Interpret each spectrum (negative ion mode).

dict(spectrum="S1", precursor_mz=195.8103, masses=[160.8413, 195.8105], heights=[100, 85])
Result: Likely inorganic or metal-containing ion. This scan alone may not settle the call. (p = 0.78). Observed at 1.2 min. CE 30.

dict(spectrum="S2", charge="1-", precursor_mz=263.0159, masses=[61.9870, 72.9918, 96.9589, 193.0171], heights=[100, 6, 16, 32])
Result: Likely inorganic or metal-containing ion. This scan alone may not settle the call. (p = 0.78). Observed at 1.2 min. CE 30.

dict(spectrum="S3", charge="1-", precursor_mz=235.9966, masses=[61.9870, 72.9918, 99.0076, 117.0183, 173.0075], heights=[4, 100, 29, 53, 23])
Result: Ion formula probably C7H7ClNO6-. (p = 0.66). Observed at 1.2 min. CE 30.
Assigned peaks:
- 72.9918 C2HO3-
- 99.0076 C4H3O3-
- 117.0183 C4H5O4-
- 173.0075 C6H5O6- (CH2ClN lost)

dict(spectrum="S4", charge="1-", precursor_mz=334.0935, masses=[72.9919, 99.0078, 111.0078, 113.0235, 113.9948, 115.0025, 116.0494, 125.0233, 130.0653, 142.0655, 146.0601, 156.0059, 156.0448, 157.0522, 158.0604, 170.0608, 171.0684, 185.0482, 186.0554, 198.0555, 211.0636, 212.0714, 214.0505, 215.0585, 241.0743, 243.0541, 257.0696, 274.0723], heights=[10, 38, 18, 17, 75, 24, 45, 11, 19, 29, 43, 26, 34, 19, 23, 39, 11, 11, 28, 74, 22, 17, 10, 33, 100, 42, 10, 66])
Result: Ion formula probably C16H16NO7-. (p = 0.74). Observed at 1.2 min. CE 30.
Assigned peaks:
- 72.9919 C2HO3-
- 99.0078 C4H3O3-
- 111.0078 C5H3O3-
- 113.0235 C5H5O3-
- 113.9948 C4H2O4-•
- 115.0025 C4H3O4-
- 116.0494 C8H6N-
- 125.0233 C6H5O3-
- 130.0653 C9H8N-
- 142.0655 C10H8N-
- 146.0601 C9H8NO-
- 156.0059 C6H4O5-•
- 156.0448 C10H6NO-
- 157.0522 C10H7NO-•
- 158.0604 C10H8NO-
- 170.0608 C11H8NO-
- 171.0684 C11H9NO-•
- 186.0554 C11H8NO2-
- 198.0555 C12H8NO2-
- 211.0636 C13H9NO2-•
- 212.0714 C13H10NO2-
- 214.0505 C12H8NO3-
- 215.0585 C12H9NO3-•

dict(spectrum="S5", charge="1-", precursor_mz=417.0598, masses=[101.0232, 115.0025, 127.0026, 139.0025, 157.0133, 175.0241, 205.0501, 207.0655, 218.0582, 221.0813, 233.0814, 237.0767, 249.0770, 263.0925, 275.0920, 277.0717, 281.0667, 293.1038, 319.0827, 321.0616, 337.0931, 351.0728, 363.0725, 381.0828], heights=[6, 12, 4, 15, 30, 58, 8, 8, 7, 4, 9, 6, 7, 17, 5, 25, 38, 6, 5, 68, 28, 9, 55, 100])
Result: Composition C17H18ClO10-; not identified further. Another ion of the same compound would help confirm this. Observed at 1.3 min. CE 30.

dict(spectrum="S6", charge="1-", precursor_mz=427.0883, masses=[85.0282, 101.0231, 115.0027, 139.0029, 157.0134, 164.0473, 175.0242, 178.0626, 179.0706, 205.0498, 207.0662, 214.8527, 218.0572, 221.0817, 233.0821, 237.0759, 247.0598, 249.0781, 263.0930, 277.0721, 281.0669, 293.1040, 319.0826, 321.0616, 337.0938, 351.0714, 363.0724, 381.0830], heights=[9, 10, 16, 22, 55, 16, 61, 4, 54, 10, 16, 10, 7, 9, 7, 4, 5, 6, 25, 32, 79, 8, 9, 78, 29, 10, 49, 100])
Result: Composition C18H19O12-; not identified further. Another ion of the same compound would help confirm this. Observed at 1.3 min. CE 30.

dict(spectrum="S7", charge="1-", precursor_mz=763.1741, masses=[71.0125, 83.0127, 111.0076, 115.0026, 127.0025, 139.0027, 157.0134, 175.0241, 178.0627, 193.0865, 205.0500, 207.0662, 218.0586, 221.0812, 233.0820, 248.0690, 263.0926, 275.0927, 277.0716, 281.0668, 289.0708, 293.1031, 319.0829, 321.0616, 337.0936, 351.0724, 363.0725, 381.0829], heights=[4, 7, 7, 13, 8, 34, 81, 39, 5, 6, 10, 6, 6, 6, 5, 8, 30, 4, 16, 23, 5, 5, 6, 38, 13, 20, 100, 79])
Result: Ion formula probably C34H35O20-. (p = 0.75). Observed at 1.3 min. CE 30.
Assigned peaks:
- 71.0125 C3H3O2-
- 83.0127 C4H3O2-
- 111.0076 C5H3O3-
- 115.0026 C4H3O4-
- 127.0025 C5H3O4-
- 157.0134 C6H5O5-
- 175.0241 C6H7O6-
- 193.0865 C11H13O3-
- 205.0500 C11H9O4-
- 221.0812 C12H13O4-
- 289.0708 C15H13O6-
- 319.0829 C9H19O12-
- 337.0936 C9H21O13-
- 351.0724 C9H19O14-
- 363.0725 C10H19O14-
- 381.0829 C10H21O15-

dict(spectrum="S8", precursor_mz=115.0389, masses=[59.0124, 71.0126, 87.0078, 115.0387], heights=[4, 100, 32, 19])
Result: Likely formula C5H8O3 ([M-H]-, ion C5H7O3-). (p = 0.83). Observed at 1.4 min. CE 30.
Assigned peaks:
- 59.0124 C2H3O2- (C3H4O lost)
- 71.0126 C3H3O2- (C2H4O lost)
- 87.0078 C3H3O3- (C2H4 lost)
- 115.0387 C5H7O3- (precursor)

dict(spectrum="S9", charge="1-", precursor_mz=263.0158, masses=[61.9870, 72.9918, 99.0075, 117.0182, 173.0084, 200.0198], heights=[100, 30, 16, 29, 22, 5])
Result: Ion formula probably C7H7N2O9-. (p = 0.70). Observed at 1.4 min. CE 30.
Assigned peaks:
- 72.9918 C2HO3-
- 99.0075 C4H3O3-
- 117.0182 C4H5O4-
- 173.0084 C6H5O6- (CH2N2O3 lost)

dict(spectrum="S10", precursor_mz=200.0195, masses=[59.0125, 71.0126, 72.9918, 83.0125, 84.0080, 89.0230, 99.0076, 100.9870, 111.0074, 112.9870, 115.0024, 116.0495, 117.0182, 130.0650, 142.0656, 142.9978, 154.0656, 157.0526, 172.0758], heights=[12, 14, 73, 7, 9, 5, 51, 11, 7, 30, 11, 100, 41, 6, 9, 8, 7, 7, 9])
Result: By mass alone: 142.9978 C5H3O5-, 115.0024 C4H3O4-, 111.0074 C5H3O3-, 99.0076 C4H3O3-, 84.0080 C3H2NO2-, 72.9918 C2HO3-, 71.0126 C3H3O2-, 59.0125 C2H3O2-. Observed at 1.4 min. CE 30.

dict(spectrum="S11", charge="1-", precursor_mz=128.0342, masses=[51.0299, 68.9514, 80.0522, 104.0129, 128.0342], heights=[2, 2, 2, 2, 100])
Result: Composition C5H6NO3-; not identified further. This scan alone may not settle the call. Observed at 1.4 min. CE 30.

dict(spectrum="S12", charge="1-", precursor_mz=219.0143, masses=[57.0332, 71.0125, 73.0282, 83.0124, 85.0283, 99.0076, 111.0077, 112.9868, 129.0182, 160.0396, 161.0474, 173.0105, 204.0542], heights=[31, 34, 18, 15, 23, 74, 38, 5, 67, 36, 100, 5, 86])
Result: Composition C7H7O8-; not identified further. (p = 0.98). Observed at 1.4 min. CE 30.
Assigned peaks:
- 57.0332 C3H5O-
- 71.0125 C3H3O2-
- 73.0282 C3H5O2-
- 83.0124 C4H3O2-
- 85.0283 C4H5O2-
- 99.0076 C4H3O3-
- 111.0077 C5H3O3-
- 112.9868 C4HO4-
- 129.0182 C5H5O4- (C2H2O4 lost)

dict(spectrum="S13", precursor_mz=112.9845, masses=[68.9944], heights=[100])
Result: Likely Trifluoroacetic acid, O=C(O)C(F)(F)F (C2HF3O2, [M-H]-). (p = 0.82). Observed at 1.5 min. CE 30.
Chance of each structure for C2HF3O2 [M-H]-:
- Trifluoroacetic acid, O=C(O)C(F)(F)F (0.82)
- other (0.18)
Assigned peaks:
- 68.9944 CF3- (CO2 lost)

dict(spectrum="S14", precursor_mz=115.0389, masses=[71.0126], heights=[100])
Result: Likely formula C5H8O3 ([M-H]-, ion C5H7O3-). (p = 0.83) The spectrum may be mixed. Observed at 1.5 min. CE 30.
Assigned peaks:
- 71.0126 C3H3O2- (C2H4O lost)

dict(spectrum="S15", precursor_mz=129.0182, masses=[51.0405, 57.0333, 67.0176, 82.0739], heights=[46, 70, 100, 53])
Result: Composition C5H5O4-; not identified further. This scan alone may not settle the call. (p = 0.97). Observed at 1.5 min. CE 30.
Assigned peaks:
- 57.0333 C3H5O- (C2O3 lost)
- 67.0176 C4H3O- (CH2O3 lost)

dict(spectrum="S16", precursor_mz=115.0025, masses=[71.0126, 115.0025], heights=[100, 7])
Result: Mass differences fit CO2 to 71.0126. By mass alone: 71.0126 C3H3O2-. Observed at 1.5 min. CE 30.

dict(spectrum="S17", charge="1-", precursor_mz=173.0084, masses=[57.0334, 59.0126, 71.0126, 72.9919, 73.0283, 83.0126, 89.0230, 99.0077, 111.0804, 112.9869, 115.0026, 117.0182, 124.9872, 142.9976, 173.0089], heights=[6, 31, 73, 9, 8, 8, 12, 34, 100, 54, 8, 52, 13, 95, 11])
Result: Composition C6H5O6-; not identified further. (p = 1.00). Observed at 1.5 min. CE 30.
Assigned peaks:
- 57.0334 C3H5O-
- 59.0126 C2H3O2-
- 71.0126 C3H3O2-
- 72.9919 C2HO3-
- 73.0283 C3H5O2- (C3O4 lost)
- 83.0126 C4H3O2- (C2H2O4 lost)
- 89.0230 C3H5O3- (C3O3 lost)
- 99.0077 C4H3O3- (C2H2O3 lost)
- 112.9869 C4HO4- (C2H4O2 lost)
- 115.0026 C4H3O4- (C2H2O2 lost)
- 117.0182 C4H5O4- (C2O2 lost)
- 142.9976 C5H3O5- (CH2O lost)
- 173.0089 C6H5O6- (precursor)

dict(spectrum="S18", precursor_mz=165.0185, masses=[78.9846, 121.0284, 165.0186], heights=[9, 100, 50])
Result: Likely formula C8H6O4 ([M-H]-, ion C8H5O4-). This scan alone may not settle the call. (p = 0.90). Observed at 1.5 min. CE 30.
Assigned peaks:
- 121.0284 C7H5O2- (CO2 lost)
- 165.0186 C8H5O4- (precursor)

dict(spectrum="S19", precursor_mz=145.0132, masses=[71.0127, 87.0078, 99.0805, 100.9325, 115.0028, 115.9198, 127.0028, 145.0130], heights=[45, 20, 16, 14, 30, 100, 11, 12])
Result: Ion formula probably C5H5O5-. The spectrum may be mixed. Observed at 1.5 min. CE 30.

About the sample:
Species: Arabidopsis thaliana
MS platform: Thermo Q Exactive HF hybrid Orbitrap
Sample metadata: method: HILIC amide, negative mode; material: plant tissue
Title: Arabidopsis Nit1 knockout metabolomics
Accession: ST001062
